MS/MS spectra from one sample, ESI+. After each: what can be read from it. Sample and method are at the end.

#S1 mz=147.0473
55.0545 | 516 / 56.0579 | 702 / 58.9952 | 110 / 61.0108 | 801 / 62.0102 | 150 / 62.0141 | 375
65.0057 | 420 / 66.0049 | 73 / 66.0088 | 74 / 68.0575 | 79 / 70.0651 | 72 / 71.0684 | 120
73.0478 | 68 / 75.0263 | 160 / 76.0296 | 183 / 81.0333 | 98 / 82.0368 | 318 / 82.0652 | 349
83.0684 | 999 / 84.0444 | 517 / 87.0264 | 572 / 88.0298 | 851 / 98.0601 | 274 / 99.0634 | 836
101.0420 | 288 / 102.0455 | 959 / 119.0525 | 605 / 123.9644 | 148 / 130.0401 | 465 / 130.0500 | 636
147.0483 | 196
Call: Composition C6H11O2S+; not identified further. This ion alone may not settle the call. Much of the strong signal is not assigned to this ion. RT 2.1 min.

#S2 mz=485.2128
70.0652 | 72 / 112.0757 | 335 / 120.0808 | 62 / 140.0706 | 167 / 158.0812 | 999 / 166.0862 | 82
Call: Ranked ion formulas (unconfirmed): C22H33N2O10+ 0.81. Under C22H33N2O10+: fragments: 166.0862 C9H12NO2+, 158.0812 C7H12NO3+, 140.0706 C7H10NO2+, 120.0808 C8H10N+, 112.0757 C6H10NO+, 70.0652 C4H8N+. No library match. RT 2.2 min.

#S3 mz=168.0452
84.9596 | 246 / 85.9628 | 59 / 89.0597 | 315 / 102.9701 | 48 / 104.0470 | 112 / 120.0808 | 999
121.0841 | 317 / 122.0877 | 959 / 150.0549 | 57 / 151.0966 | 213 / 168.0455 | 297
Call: Composition C6H11NNaOS+; not identified further. This scan alone may not settle the call. Much of the strong signal is not assigned to this ion. RT 2.1 min.

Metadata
Source: Arabidopsis thaliana
Instrument: Q Exactive
This injection: genotype: tt4-2 mutant expressing kava SPS1
Study: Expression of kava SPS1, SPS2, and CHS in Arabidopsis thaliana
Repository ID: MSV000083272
